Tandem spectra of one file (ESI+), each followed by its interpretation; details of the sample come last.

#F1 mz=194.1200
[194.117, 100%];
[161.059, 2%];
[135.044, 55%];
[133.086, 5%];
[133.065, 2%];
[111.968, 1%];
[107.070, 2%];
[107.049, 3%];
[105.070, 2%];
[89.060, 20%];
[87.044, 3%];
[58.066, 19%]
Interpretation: Ion C11H16NO2+, likely [M+H]+ of C11H15NO2; structure open. Eluted at 3.7 min.
Candidates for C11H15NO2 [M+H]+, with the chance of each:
  Butyl 4-aminobenzoate, CCCCOC(=O)c1ccc(N)cc1, p=20%
  pentyl pyridine-4-carboxylate, CCCCCOC(=O)c1ccncc1, p=4%
  something else, p=76%
Assigned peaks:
  194.117: C11H16NO2+ (precursor)
  135.044: C8H7O2+ (C3H9N lost)
  107.049: C7H7O+ (C4H9NO lost)
  87.044: C4H7O2+
  58.066: C3H8N+

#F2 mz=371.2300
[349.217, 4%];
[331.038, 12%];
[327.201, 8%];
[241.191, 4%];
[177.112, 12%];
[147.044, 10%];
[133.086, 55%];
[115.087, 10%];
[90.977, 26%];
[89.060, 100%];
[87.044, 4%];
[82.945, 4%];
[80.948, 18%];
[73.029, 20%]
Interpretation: By mass alone: 133.086 C6H13O3+, 115.087 C5H11N2O+, 89.060 C4H9O2+, 73.029 C3H5O2+. Often a marker: 133.086 (polyethylene glycol unit), 89.060 (polyethylene glycol unit); isomers are possible. Eluted at 3.5 min.

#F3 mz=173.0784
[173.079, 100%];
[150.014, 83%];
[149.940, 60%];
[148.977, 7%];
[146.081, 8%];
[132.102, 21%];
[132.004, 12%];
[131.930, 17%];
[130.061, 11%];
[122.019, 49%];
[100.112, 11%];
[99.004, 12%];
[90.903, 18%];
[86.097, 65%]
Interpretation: Not annotated. Eluted at 3.6 min.

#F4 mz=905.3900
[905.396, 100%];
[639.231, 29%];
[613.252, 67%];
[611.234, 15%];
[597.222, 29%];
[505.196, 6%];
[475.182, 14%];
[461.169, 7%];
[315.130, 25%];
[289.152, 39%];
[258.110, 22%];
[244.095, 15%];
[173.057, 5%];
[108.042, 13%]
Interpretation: Not annotated. Eluted at 2.9 min.

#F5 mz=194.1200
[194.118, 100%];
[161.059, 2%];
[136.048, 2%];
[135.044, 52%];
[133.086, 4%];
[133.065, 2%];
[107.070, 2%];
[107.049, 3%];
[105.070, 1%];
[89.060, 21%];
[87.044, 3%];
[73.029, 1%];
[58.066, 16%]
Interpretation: Ion C11H16NO2+, likely [M+H]+ of C11H15NO2; structure open. Eluted at 3.5 min.
Candidates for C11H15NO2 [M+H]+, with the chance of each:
  Butyl 4-aminobenzoate, CCCCOC(=O)c1ccc(N)cc1, p=20%
  pentyl pyridine-4-carboxylate, CCCCCOC(=O)c1ccncc1, p=4%
  something else, p=76%
Assigned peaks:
  194.118: C11H16NO2+ (precursor)
  135.044: C8H7O2+ (C3H9N lost)
  107.049: C7H7O+ (C4H9NO lost)
  87.044: C4H7O2+
  58.066: C3H8N+

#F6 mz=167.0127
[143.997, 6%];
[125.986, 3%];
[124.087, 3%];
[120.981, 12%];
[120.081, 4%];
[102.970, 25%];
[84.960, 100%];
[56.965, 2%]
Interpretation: Likely inorganic or metal-containing ion. Eluted at 3.5 min.

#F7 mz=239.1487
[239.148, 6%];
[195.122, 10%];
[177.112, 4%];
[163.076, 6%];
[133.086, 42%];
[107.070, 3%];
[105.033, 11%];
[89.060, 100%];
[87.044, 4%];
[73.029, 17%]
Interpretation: Likely pentaethylene glycol, OCCOCCOCCOCCOCCO (C10H22O6, [M+H]+). Class: Organooxygen compounds. Eluted at 3.0 min.
Candidates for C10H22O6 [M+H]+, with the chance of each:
  pentaethylene glycol, OCCOCCOCCOCCOCCO, p=87%
  something else, p=13%
Assigned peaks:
  239.148: C10H23O6+ (precursor)
  195.122: C8H19O5+ (C2H4O lost)
  177.112: C8H17O4+ (piece *CCOCCOCCOCCO)
  133.086: C6H13O3+ (piece *CCOCCOCCO)
  105.033: C7H5O+
  89.060: C4H9O2+ (piece *CCOCCO)
  87.044: C4H7O2+
  73.029: C3H5O2+

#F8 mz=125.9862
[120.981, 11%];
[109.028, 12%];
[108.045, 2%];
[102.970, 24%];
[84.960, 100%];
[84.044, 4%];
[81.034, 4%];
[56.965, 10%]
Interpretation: Probably not a sample metabolite as such: calcium adduct ion, CaC3H4NO2+. Eluted at 3.5 min.

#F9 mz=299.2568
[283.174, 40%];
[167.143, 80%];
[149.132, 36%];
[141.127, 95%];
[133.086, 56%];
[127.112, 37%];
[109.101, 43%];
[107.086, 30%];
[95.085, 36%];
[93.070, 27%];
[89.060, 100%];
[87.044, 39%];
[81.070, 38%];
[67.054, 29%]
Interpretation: Ion C18H35O3+, likely [M+H]+ of C18H34O3; structure open. Eluted at 3.4 min.
Assigned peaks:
  167.143: C11H19O+
  149.132: C11H17+
  141.127: C9H17O+
  127.112: C8H15O+
  109.101: C8H13+
  107.086: C8H11+
  95.085: C7H11+
  93.070: C7H9+
  87.044: C4H7O2+
  81.070: C6H9+
  67.054: C5H7+

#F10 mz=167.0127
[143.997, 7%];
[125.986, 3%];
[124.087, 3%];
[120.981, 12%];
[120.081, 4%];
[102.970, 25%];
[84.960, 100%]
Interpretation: Likely inorganic or metal-containing ion. Eluted at 3.3 min.

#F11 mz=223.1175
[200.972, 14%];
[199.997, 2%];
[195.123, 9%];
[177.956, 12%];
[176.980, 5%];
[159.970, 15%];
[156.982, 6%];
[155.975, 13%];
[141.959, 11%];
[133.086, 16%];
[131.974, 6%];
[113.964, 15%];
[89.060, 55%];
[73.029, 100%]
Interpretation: Likely 2-[2-[2-(2-hydroxyethoxy)ethoxy]ethoxy]ethyl formate, O=COCCOCCOCCOCCO (C9H18O6, [M+H]+). Class: Carboxylic acids and derivatives. This scan alone may not settle the call. Eluted at 2.9 min.
Candidates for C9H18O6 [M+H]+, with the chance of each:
  2-[2-[2-(2-hydroxyethoxy)ethoxy]ethoxy]ethyl formate, O=COCCOCCOCCOCCO, p=73%
  something else, p=27%
Assigned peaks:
  195.123: C8H19O5+ (CO lost)
  133.086: C6H13O3+ (piece *CCOCCOCCO)
  89.060: C4H9O2+ (piece *CCOCCO)
  73.029: C3H5O2+

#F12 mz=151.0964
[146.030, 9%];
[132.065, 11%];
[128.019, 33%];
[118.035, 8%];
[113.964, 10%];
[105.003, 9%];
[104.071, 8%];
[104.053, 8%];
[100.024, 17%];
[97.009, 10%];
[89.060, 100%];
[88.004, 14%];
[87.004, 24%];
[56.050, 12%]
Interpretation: Likely Triethylene glycol, OCCOCCOCCO (C6H14O4, [M+H]+). Eluted at 3.3 min.

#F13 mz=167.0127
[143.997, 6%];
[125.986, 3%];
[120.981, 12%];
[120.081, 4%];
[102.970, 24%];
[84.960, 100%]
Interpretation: Likely inorganic or metal-containing ion. Eluted at 3.0 min.

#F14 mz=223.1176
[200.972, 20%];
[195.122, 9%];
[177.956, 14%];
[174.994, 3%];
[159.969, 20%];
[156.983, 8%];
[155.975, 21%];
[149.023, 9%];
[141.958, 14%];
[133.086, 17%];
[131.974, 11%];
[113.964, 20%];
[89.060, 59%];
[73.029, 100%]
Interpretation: [M+H]+ of C9H18O6; best candidate, uncertain: 2-[2-[2-(2-hydroxyethoxy)ethoxy]ethoxy]ethyl formate, O=COCCOCCOCCOCCO. Class: Carboxylic acids and derivatives. Eluted at 3.6 min.
Candidates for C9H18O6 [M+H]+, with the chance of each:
  2-[2-[2-(2-hydroxyethoxy)ethoxy]ethoxy]ethyl formate, O=COCCOCCOCCOCCO, p=51%
  something else, p=49%
Assigned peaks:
  195.122: C8H19O5+ (CO lost)
  133.086: C6H13O3+ (C3H6O3 lost)
  89.060: C4H9O2+
  73.029: C3H5O2+

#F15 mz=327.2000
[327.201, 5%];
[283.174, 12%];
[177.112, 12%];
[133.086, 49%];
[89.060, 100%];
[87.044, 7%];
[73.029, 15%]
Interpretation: Likely heptaethylene glycol, OCCOCCOCCOCCOCCOCCOCCO (C14H30O8, [M+H]+). Class: Organooxygen compounds. Eluted at 3.0 min.
Candidates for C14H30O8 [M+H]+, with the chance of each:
  heptaethylene glycol, OCCOCCOCCOCCOCCOCCOCCO, p=74%
  something else, p=26%
Assigned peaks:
  327.201: C14H31O8+ (precursor)
  283.174: C12H27O7+ (C2H4O lost)
  177.112: C8H17O4+ (piece *CCOCCOCCOCCO)
  133.086: C6H13O3+ (piece *CCOCCOCCO)
  89.060: C4H9O2+ (piece *CCOCCO)
  87.044: C4H7O2+
  73.029: C3H5O2+

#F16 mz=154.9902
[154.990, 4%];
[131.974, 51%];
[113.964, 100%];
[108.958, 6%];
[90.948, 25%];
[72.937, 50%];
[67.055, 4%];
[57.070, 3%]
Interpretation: Likely inorganic or metal-containing ion. Eluted at 3.6 min.

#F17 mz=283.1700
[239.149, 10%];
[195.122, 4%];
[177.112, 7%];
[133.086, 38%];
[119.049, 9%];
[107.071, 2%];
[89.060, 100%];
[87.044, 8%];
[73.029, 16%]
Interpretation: By mass alone: 133.086 C6H13O3+, 89.060 C4H9O2+, 87.044 C4H7O2+, 73.029 C3H5O2+. Often a marker: 133.086 (polyethylene glycol unit), 89.060 (polyethylene glycol unit); isomers are possible. Eluted at 3.4 min.

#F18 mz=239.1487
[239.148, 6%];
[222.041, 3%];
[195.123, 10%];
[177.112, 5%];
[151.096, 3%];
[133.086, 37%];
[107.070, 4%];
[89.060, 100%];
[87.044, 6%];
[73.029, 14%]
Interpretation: Likely pentaethylene glycol, OCCOCCOCCOCCOCCO (C10H22O6, [M+H]+). Class: Organooxygen compounds. Eluted at 3.4 min.
Candidates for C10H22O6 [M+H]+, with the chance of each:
  pentaethylene glycol, OCCOCCOCCOCCOCCO, p=88%
  something else, p=12%
Assigned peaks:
  239.148: C10H23O6+ (precursor)
  195.123: C8H19O5+ (C2H4O lost)
  177.112: C8H17O4+ (piece *CCOCCOCCOCCO)
  133.086: C6H13O3+ (piece *CCOCCOCCO)
  89.060: C4H9O2+ (piece *CCOCCO)
  87.044: C4H7O2+
  73.029: C3H5O2+

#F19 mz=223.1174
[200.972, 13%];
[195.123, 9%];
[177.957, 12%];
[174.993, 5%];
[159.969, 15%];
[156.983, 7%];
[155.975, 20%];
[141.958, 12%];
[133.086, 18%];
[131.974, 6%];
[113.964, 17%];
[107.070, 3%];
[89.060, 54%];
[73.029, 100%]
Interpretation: [M+H]+ of C9H18O6; best candidate, uncertain: 2-[2-[2-(2-hydroxyethoxy)ethoxy]ethoxy]ethyl formate, O=COCCOCCOCCOCCO. Class: Carboxylic acids and derivatives. Eluted at 3.2 min.
Candidates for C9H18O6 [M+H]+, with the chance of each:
  2-[2-[2-(2-hydroxyethoxy)ethoxy]ethoxy]ethyl formate, O=COCCOCCOCCOCCO, p=51%
  something else, p=49%
Assigned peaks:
  195.123: C8H19O5+ (CO lost)
  133.086: C6H13O3+ (C3H6O3 lost)
  89.060: C4H9O2+
  73.029: C3H5O2+

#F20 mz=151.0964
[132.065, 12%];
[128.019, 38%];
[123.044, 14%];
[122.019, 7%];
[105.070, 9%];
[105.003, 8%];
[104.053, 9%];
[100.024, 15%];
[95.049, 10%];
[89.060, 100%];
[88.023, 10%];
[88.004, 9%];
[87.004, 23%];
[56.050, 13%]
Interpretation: Likely Triethylene glycol, OCCOCCOCCO (C6H14O4, [M+H]+). Much of the strong signal is not assigned to this ion. Eluted at 3.1 min.

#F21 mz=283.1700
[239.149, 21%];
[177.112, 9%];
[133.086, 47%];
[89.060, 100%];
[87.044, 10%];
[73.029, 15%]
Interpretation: By mass alone: 133.086 C6H13O3+, 89.060 C4H9O2+, 87.044 C4H7O2+, 73.029 C3H5O2+. Often a marker: 133.086 (polyethylene glycol unit), 89.060 (polyethylene glycol unit); isomers are possible. Eluted at 3.8 min.

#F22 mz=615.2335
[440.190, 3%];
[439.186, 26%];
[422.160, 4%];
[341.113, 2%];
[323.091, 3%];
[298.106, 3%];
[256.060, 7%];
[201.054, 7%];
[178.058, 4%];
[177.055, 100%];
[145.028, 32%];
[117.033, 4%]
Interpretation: Ion formula probably C34H35N2O9+. Eluted at 3.0 min.
Assigned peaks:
  439.186: C24H27N2O6+
  422.160: C24H24NO6+
  256.060: C14H10NO4+
  201.054: C12H9O3+
  177.055: C10H9O3+
  145.028: C9H5O2+

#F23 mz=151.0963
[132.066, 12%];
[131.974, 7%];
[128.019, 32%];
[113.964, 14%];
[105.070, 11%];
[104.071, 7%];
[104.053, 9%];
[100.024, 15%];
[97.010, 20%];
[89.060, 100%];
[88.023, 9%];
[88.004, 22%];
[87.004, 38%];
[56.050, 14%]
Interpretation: Likely Triethylene glycol, OCCOCCOCCO (C6H14O4, [M+H]+). Much of the strong signal is not assigned to this ion. Eluted at 3.7 min.

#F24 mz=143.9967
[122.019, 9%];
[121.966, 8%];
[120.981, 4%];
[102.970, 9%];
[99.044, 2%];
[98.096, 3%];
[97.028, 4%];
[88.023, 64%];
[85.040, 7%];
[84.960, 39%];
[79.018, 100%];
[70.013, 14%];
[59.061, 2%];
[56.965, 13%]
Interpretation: By mass alone: 79.018 C5H3O+. Eluted at 3.1 min.

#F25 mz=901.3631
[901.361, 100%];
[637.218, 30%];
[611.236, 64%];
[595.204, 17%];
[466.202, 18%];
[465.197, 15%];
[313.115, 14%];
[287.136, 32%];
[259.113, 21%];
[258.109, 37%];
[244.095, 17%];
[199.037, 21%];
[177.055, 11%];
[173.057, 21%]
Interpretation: Ion C48H54N4NaO12+, likely [M+Na]+ of C48H54N4O12; structure open. Another ion of the same compound would help confirm this. Eluted at 3.0 min.
Assigned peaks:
  901.361: C48H54N4NaO12+ (precursor)
  259.113: C7H19N2O8+
  244.095: C12H15NNaO3+
  199.037: C10H8NaO3+
  177.055: C10H9O3+
  173.057: C9H10NaO2+

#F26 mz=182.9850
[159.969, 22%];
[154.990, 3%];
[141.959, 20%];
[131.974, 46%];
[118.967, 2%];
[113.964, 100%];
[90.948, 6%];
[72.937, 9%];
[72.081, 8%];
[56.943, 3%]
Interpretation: Likely inorganic or metal-containing ion. Eluted at 3.3 min.

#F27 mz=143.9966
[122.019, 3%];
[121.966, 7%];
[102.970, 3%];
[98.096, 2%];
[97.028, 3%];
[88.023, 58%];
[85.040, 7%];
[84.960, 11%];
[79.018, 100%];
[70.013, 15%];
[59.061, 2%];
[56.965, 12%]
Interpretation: By mass alone: 79.018 C5H3O+. Eluted at 3.6 min.

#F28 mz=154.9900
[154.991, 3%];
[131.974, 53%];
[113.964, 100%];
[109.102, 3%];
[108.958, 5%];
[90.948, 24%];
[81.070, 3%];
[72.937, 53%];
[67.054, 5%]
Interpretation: Likely inorganic or metal-containing ion. Eluted at 3.8 min.

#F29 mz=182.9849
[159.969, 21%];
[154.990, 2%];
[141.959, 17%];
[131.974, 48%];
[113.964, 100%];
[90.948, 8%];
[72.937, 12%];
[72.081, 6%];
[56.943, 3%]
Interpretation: Likely inorganic or metal-containing ion. Eluted at 3.7 min.

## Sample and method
Source given for the study: environmental samples
MS platform: Q Exactive
Preparation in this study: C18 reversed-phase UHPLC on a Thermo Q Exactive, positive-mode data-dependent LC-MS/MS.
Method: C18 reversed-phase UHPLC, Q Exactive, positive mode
Title: EMP 500 Metabolomics
Repository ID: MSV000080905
